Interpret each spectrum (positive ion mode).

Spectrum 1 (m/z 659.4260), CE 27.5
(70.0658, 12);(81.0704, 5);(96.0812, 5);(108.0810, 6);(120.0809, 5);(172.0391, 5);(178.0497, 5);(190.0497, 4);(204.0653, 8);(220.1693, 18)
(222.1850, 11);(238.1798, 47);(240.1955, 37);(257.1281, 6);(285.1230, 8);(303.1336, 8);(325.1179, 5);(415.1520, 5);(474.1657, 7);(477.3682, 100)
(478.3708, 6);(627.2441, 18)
Fragments with one fitting formula: 120.0809 C8H10N+, 108.0810 C7H10N+, 96.0812 C6H10N+, 70.0658 C4H8N+. Tentative formulas, best first: C37H59N2O8+ (90% of fragment height). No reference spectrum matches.

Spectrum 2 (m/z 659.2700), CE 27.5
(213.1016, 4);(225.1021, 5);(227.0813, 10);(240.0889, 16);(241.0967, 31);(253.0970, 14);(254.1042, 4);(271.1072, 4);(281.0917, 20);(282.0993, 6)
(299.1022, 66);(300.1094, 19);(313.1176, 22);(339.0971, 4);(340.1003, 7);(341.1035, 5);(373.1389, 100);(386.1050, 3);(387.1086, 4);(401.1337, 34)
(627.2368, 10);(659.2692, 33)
Tentative formulas, best first: C35H39N4O9+ (100% of fragment height). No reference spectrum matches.

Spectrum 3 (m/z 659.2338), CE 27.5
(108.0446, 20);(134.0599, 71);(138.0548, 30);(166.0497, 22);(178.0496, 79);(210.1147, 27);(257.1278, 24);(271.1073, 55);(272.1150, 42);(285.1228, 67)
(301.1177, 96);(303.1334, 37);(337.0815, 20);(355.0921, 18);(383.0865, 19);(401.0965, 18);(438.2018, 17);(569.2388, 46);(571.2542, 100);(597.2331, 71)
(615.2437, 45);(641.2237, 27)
Mass differences fit H2O to 641.2237, CO2 to 615.2437. Fragments with one fitting formula: 108.0446 C6H6NO+. Formula: undetermined. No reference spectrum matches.

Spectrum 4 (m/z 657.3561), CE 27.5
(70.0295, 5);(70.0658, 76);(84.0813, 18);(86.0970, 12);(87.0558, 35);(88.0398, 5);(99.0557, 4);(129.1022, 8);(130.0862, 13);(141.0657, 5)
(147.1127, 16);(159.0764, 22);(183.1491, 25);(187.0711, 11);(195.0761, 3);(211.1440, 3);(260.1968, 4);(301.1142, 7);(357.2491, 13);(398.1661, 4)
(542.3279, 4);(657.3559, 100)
Fragments with one fitting formula: 159.0764 C6H11N2O3+, 147.1127 C6H15N2O2+, 141.0657 C6H9N2O2+, 99.0557 C4H7N2O+, 88.0398 C3H6NO2+, 87.0558 C3H7N2O+, 86.0970 C5H12N+, 84.0813 C5H10N+, 70.0658 C4H8N+, 70.0295 C3H4NO+. Formula: undetermined. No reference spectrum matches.

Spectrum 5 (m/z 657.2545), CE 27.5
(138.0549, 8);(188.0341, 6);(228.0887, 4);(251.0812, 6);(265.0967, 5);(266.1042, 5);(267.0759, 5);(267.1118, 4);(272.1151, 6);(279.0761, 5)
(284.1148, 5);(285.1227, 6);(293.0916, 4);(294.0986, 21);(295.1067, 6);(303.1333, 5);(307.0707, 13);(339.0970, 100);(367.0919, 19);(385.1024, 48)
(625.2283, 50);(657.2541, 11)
Ion formula probably C35H37N4O9+. Class: Tetrapyrroles and derivatives.
Peaks:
- 138.0549 = C7H8NO2+
- 188.0341 = C10H6NO3+
- 251.0812 = C15H11N2O2+
- 265.0967 = C16H13N2O2+
- 267.0759 = C15H11N2O3+
- 279.0761 = C16H11N2O3+
- 285.1227 = C16H17N2O3+
- 293.0916 = C17H13N2O3+
- 294.0986 = C14H16NO6+
- 295.1067 = C17H15N2O3+
- 303.1333 = C16H19N2O4+
- 307.0707 = C17H11N2O4+
- 339.0970 = C18H15N2O5+
- 367.0919 = C19H15N2O6+
- 385.1024 = C19H17N2O7+
- 625.2283 = C34H33N4O8+ (loss of CH4O)
- 657.2541 = C35H37N4O9+ (precursor)

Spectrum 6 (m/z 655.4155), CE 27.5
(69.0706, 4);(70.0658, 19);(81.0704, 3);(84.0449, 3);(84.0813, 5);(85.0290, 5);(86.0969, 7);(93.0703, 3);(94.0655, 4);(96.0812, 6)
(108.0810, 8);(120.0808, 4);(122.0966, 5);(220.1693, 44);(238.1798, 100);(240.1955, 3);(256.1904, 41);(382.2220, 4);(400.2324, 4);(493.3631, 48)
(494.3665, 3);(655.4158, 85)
Mass differences fit C6H10O5 to 493.3631. Fragments with one fitting formula: 108.0810 C7H10N+, 96.0812 C6H10N+, 86.0969 C5H12N+, 84.0813 C5H10N+, 70.0658 C4H8N+. Tentative formulas, best first: C34H59N2O10+ (97% of fragment height). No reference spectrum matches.

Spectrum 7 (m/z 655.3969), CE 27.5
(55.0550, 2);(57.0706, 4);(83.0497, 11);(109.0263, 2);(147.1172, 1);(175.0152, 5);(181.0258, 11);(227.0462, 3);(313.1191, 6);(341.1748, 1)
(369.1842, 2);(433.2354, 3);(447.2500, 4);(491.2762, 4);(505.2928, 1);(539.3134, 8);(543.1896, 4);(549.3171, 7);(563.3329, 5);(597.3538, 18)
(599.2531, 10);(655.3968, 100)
Tentative formulas, best first: C35H60O9P+ (86% of fragment height). Top candidate: [M+H]+ of C35H59O9P. Assuming C35H60O9P+: fragment formulas: 597.3538 C32H54O8P+, 563.3329 C28H52O9P+, 549.3171 C27H50O9P+, 539.3134 C29H48O7P+, 505.2928 C25H46O8P+, 491.2762 C24H44O8P+, 447.2500 C22H40O7P+, 433.2354 C21H38O7P+, 369.1842 C19H30O5P+, 341.1748 C21H25O4+, 313.1191 C15H22O5P+, 227.0462 C10H12O4P+, 181.0258 C5H10O5P+, 175.0152 C6H8O4P+, 147.1172 C11H15+, 83.0497 C5H7O+, 57.0706 C4H9+, 55.0550 C4H7+. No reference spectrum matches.

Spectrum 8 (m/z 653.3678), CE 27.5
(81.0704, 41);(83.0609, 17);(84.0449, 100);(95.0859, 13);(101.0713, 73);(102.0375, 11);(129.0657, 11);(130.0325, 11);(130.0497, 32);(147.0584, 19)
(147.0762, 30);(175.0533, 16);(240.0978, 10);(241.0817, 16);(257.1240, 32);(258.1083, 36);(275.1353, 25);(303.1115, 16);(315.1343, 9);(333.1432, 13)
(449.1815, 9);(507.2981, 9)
Fragments with one fitting formula: 147.0762 C5H11N2O3+, 130.0497 C5H8NO3+, 129.0657 C5H9N2O2+, 101.0713 C4H9N2O+, 95.0859 C7H11+, 84.0449 C4H6NO+, 83.0609 C4H7N2+, 81.0704 C6H9+. Formula: undetermined. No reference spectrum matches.

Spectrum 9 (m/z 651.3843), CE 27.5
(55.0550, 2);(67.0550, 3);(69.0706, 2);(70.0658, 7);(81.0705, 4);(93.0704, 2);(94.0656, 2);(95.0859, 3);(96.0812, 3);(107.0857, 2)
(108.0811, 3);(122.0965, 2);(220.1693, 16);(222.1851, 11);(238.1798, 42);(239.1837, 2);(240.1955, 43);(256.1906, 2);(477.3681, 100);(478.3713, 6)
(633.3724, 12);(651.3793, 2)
Tentative formulas, best first: C34H55N2O10+ (93% of fragment height). Assuming C34H55N2O10+: main product ions: 633.3724 C34H53N2O9+, 477.3681 C28H49N2O4+, 240.1955 C14H26NO2+, 238.1798 C14H24NO2+, 222.1851 C14H24NO+, 220.1693 C14H22NO+, 70.0658 C4H8N+. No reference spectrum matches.

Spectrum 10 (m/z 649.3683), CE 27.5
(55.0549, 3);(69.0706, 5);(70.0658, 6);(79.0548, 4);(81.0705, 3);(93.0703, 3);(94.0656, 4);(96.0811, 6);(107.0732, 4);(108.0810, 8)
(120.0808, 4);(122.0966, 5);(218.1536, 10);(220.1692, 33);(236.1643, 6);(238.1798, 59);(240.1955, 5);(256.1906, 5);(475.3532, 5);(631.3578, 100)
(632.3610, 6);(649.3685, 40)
Ion formula probably C34H53N2O10+.
Peaks:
- 69.0706 = C5H9+
- 70.0658 = C4H8N+
- 94.0656 = C6H8N+
- 96.0811 = C6H10N+
- 108.0810 = C7H10N+
- 120.0808 = C8H10N+
- 122.0966 = C8H12N+
- 218.1536 = C14H20NO+
- 220.1692 = C14H22NO+
- 236.1643 = C14H22NO2+
- 238.1798 = C14H24NO2+
- 240.1955 = C14H26NO2+
- 256.1906 = C14H26NO3+
- 475.3532 = C28H47N2O4+ (loss of C6H6O6)
- 631.3578 = C34H51N2O9+ (loss of H2O)
- 649.3685 = C34H53N2O10+ (precursor)

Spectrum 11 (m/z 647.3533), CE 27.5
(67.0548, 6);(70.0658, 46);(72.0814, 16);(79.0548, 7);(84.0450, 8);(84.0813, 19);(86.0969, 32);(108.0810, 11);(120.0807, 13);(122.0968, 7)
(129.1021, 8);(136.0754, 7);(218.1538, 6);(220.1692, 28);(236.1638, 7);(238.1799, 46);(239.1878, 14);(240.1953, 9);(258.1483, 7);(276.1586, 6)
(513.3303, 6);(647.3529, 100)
Fragments with one fitting formula: 122.0968 C8H12N+, 120.0807 C8H10N+, 108.0810 C7H10N+, 86.0969 C5H12N+, 84.0813 C5H10N+, 84.0450 C4H6NO+, 79.0548 C6H7+, 72.0814 C4H10N+, 70.0658 C4H8N+, 67.0548 C5H7+. Tentative formulas, best first: C34H51N2O10+ (100% of fragment height). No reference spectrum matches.

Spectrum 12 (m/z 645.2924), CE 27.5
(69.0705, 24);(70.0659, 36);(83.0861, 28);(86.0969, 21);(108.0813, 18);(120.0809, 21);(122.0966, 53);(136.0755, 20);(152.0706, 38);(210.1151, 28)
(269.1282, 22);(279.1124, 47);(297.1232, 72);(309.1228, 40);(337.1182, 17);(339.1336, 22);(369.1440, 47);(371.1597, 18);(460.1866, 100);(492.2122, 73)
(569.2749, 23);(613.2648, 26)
Ion formula probably C35H41N4O8+.
Structure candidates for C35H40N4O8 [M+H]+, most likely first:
- C=CC1=C(C)C(Cc2[nH]c(C3c4[nH]c(Cc5[nH]c(C=O)c(C)c5CCO)c(C)c4C(=O)C3C(=O)OC)c(CCC(=O)O)c2C)NC1=O (19%)
- C=CC1C(=O)NC(Cc2[nH]c(C3c4[nH]c(Cc5[nH]c(C=O)c(C)c5CCO)c(C)c4C(=O)C3C(=O)OC)c(CCC(=O)O)c2C)=C1C (5%)
- none of these (76%)
Peaks:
- 69.0705 = C5H9+
- 70.0659 = C4H8N+
- 83.0861 = C6H11+
- 86.0969 = C5H12N+
- 108.0813 = C7H10N+
- 120.0809 = C8H10N+
- 122.0966 = C8H12N+
- 136.0755 = C8H10NO+
- 152.0706 = C8H10NO2+
- 210.1151 = C14H14N2+•
- 269.1282 = C16H17N2O2+
- 279.1124 = C17H15N2O2+
- 297.1232 = C17H17N2O3+
- 309.1228 = C18H17N2O3+
- 337.1182 = C19H17N2O4+
- 339.1336 = C19H19N2O4+
- 369.1440 = C20H21N2O5+
- 371.1597 = C20H23N2O5+
- 460.1866 = C26H26N3O5+ (loss of C9H15NO3)
- 492.2122 = C27H30N3O6+ (loss of C8H11NO2)
- 569.2749 = C33H37N4O5+ (loss of C2H4O3)
- 613.2648 = C34H37N4O7+ (loss of CH4O)

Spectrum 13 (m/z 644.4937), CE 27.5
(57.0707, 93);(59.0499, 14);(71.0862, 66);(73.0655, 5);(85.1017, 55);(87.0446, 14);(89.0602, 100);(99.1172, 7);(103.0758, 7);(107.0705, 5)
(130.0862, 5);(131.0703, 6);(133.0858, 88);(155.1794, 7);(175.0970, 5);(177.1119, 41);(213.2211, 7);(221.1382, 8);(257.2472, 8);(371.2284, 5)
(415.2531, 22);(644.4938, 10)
[M+NH4]+ of C32H66O11; a weak lead is CCCCCCCCCCCCOCCOCCOCCOCCOCCOCCOCCOCCOCCOCCO or something close to it.
Structure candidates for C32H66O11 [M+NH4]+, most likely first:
- CCCCCCCCCCCCOCCOCCOCCOCCOCCOCCOCCOCCOCCOCCO (52%)
- none of these (48%)
Peaks:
- 57.0707 = C4H9+
- 59.0499 = C3H7O+
- 71.0862 = C5H11+
- 73.0655 = C4H9O+
- 85.1017 = C6H13+
- 87.0446 = C4H7O2+
- 89.0602 = C4H9O2+
- 99.1172 = C7H15+
- 103.0758 = C5H11O2+
- 107.0705 = C4H11O3+
- 131.0703 = C6H11O3+
- 133.0858 = C6H13O3+
- 155.1794 = C11H23+
- 175.0970 = C8H15O4+
- 177.1119 = C8H17O4+
- 213.2211 = C14H29O+
- 221.1382 = C10H21O5+
- 257.2472 = C16H33O2+
- 371.2284 = C16H35O9+
- 415.2531 = C18H39O10+
- 644.4938 = C32H70NO11+ (precursor)

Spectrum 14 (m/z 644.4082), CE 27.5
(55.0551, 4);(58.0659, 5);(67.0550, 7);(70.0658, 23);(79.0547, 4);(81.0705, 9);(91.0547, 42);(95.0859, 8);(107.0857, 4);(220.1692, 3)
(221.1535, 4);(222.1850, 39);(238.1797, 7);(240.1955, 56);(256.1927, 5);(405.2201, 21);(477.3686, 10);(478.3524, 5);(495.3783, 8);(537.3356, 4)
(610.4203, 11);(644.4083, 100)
Mass differences fit H2S to 610.4203. Fragments with one fitting formula: 107.0857 C8H11+, 95.0859 C7H11+, 91.0547 C7H7+, 81.0705 C6H9+, 79.0547 C6H7+, 70.0658 C4H8N+, 67.0550 C5H7+, 58.0659 C3H8N+, 55.0551 C4H7+. Formula: undetermined. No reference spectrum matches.

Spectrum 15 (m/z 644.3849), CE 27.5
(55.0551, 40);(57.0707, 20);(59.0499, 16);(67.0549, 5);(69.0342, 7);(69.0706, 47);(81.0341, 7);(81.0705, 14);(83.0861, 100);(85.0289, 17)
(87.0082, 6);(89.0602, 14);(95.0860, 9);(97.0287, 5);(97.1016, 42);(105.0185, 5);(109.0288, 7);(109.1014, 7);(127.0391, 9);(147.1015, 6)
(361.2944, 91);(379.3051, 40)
Tentative formulas, best first: C29H58NO14+ (100% of fragment height). Top candidate: [M+NH4]+ of C29H54O14. Assuming C29H58NO14+: peaks explained: 379.3051 C20H43O6+, 361.2944 C20H41O5+, 147.1015 C7H15O3+, 127.0391 C6H7O3+, 109.1014 C8H13+, 109.0288 C6H5O2+, 105.0185 C3H5O4+, 97.1016 C7H13+, 97.0287 C5H5O2+, 95.0860 C7H11+, 89.0602 C4H9O2+, 87.0082 C3H3O3+, 85.0289 C4H5O2+, 83.0861 C6H11+, 81.0705 C6H9+, 81.0341 C5H5O+, 69.0706 C5H9+, 69.0342 C4H5O+, 67.0549 C5H7+, 59.0499 C3H7O+, 57.0707 C4H9+, 55.0551 C4H7+. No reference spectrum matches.

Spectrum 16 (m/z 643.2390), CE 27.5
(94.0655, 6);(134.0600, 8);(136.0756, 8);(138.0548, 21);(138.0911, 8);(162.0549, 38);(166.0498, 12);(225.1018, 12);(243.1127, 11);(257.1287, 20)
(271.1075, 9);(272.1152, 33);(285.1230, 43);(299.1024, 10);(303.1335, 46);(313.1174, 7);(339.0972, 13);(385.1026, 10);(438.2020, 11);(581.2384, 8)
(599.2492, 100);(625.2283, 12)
Mass differences fit H2O to 625.2283, CO2 to 599.2492. Fragments with one fitting formula: 94.0655 C6H8N+. Tentative formulas, best first: C34H35N4O9+ (100% of fragment height). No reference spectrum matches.

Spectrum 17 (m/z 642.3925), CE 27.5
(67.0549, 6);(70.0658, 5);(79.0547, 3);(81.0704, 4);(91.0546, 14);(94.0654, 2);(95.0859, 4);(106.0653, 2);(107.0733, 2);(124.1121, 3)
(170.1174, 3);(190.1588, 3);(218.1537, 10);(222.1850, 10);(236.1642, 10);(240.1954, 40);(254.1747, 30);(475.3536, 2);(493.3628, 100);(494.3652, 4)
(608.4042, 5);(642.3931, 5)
Fragments with one fitting formula: 91.0546 C7H7+, 67.0549 C5H7+. Formula: undetermined. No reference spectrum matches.

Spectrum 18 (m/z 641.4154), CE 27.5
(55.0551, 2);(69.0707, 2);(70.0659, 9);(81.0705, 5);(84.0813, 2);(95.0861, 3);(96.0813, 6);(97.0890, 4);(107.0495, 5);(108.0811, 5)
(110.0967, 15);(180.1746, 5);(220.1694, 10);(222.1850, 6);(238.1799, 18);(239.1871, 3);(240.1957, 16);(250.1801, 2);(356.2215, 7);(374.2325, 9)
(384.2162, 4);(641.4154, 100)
Fragments with one fitting formula: 110.0967 C7H12N+, 108.0811 C7H10N+, 107.0495 C7H7O+, 96.0813 C6H10N+, 95.0861 C7H11+, 84.0813 C5H10N+, 81.0705 C6H9+, 70.0659 C4H8N+, 69.0707 C5H9+, 55.0551 C4H7+. Tentative formulas, best first: C37H57N2O7+ (100% of fragment height). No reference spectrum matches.

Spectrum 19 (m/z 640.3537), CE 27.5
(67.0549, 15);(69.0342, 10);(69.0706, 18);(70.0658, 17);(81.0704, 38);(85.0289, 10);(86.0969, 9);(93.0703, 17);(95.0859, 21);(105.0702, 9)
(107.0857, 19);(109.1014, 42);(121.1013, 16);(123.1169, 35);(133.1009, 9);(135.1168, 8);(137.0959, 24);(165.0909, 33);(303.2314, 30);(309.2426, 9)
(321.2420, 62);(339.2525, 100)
Ion C29H54NO14+, likely [M+NH4]+ of C29H50O14; structure open.
Peaks:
- 67.0549 = C5H7+
- 69.0342 = C4H5O+
- 69.0706 = C5H9+
- 81.0704 = C6H9+
- 85.0289 = C4H5O2+
- 93.0703 = C7H9+
- 95.0859 = C7H11+
- 105.0702 = C8H9+
- 107.0857 = C8H11+
- 109.1014 = C8H13+
- 121.1013 = C9H13+
- 123.1169 = C9H15+
- 133.1009 = C10H13+
- 135.1168 = C10H15+
- 137.0959 = C9H13O+
- 165.0909 = C10H13O2+
- 303.2314 = C20H31O2+
- 309.2426 = C19H33O3+
- 321.2420 = C20H33O3+
- 339.2525 = C20H35O4+

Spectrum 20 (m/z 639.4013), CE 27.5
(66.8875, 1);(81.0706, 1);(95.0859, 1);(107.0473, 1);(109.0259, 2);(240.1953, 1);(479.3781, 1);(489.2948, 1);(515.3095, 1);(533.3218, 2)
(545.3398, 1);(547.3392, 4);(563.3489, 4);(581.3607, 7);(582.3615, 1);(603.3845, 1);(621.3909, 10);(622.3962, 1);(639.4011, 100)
Mass differences fit H2O to 621.3909. Fragments with one fitting formula: 95.0859 C7H11+, 81.0706 C6H9+. Formula: undetermined. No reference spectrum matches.

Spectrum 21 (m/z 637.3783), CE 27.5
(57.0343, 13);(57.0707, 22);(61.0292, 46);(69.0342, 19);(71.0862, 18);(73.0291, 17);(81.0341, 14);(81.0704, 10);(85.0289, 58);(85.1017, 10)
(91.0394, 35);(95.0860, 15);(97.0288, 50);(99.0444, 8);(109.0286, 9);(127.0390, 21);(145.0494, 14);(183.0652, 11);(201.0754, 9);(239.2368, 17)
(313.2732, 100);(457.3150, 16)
Ion formula probably C31H57O13+.
Peaks:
- 57.0343 = C3H5O+
- 57.0707 = C4H9+
- 61.0292 = C2H5O2+
- 69.0342 = C4H5O+
- 71.0862 = C5H11+
- 73.0291 = C3H5O2+
- 81.0341 = C5H5O+
- 81.0704 = C6H9+
- 85.0289 = C4H5O2+
- 85.1017 = C6H13+
- 91.0394 = C3H7O3+
- 95.0860 = C7H11+
- 97.0288 = C5H5O2+
- 99.0444 = C5H7O2+
- 109.0286 = C6H5O2+
- 127.0390 = C6H7O3+
- 145.0494 = C6H9O4+
- 183.0652 = C9H11O4+
- 201.0754 = C9H13O5+
- 239.2368 = C16H31O+
- 313.2732 = C19H37O3+
- 457.3150 = C25H45O7+ (loss of C6H12O6)

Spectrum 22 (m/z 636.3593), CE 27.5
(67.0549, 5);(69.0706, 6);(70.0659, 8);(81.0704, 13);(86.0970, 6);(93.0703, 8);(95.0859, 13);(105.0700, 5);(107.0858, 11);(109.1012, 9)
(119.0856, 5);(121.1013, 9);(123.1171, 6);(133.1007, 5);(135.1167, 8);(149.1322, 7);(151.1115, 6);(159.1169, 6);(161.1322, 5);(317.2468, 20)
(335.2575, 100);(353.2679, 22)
Tentative formulas, best first: C30H54NO13+ (100% of fragment height). Assuming C30H54NO13+: assigned ions: 353.2679 C21H37O4+, 335.2575 C21H35O3+, 317.2468 C21H33O2+, 161.1322 C12H17+, 159.1169 C12H15+, 151.1115 C10H15O+, 149.1322 C11H17+, 135.1167 C10H15+, 133.1007 C10H13+, 123.1171 C9H15+, 121.1013 C9H13+, 119.0856 C9H11+, 109.1012 C8H13+, 107.0858 C8H11+, 105.0700 C8H9+, 95.0859 C7H11+, 93.0703 C7H9+, 81.0704 C6H9+, 69.0706 C5H9+, 67.0549 C5H7+. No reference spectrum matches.

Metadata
Species named by the depositors: Carica papaya
Instrument: Q Exactive
Data set: Reference metabolome of Carica papaya, several tissues, redundant spectra removed
